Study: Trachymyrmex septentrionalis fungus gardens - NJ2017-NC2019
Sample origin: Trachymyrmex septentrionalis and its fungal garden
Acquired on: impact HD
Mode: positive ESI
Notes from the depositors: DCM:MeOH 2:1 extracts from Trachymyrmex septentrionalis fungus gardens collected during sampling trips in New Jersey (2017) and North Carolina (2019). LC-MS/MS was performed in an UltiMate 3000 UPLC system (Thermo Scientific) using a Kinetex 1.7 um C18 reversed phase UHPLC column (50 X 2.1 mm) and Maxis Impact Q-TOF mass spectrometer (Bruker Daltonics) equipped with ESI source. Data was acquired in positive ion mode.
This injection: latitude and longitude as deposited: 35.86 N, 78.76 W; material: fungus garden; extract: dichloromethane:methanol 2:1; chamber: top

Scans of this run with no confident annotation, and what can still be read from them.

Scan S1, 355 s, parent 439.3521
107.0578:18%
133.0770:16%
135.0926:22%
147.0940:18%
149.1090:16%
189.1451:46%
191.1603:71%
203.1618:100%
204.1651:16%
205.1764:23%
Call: Not annotated.

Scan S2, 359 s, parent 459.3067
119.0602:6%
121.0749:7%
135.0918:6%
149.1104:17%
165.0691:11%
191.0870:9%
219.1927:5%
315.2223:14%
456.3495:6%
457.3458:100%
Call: By mass alone: 135.0918 C8H11N2+, 119.0602 C7H7N2+.

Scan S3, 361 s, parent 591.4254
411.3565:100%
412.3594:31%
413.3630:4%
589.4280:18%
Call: Best ion formula, uncertain: C35H59O7+. A better scan would help confirm this. Much of the strong signal is not assigned to this ion.

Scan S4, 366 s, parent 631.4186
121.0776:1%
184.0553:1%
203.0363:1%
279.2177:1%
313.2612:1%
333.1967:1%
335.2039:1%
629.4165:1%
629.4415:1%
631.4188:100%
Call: Best ion formula, uncertain: C35H60NaO8+. A better scan would help confirm this.

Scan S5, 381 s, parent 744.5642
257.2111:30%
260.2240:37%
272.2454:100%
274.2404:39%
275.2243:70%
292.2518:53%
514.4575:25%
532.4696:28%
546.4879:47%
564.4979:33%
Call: Best ion formula, uncertain: C41H78NO10+.

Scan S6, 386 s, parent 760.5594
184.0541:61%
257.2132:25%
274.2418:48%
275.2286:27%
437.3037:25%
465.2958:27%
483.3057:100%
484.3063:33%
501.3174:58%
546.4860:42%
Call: No confident match or formula.

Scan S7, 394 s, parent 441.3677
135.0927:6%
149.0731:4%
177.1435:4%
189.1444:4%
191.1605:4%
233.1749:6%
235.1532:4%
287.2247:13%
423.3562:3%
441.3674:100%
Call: Precursor loses H2O to 423.3562.

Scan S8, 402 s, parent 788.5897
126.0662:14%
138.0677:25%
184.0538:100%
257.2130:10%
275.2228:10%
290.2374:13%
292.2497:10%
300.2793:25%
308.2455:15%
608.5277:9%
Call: By mass alone: 126.0662 C5H8N3O+.
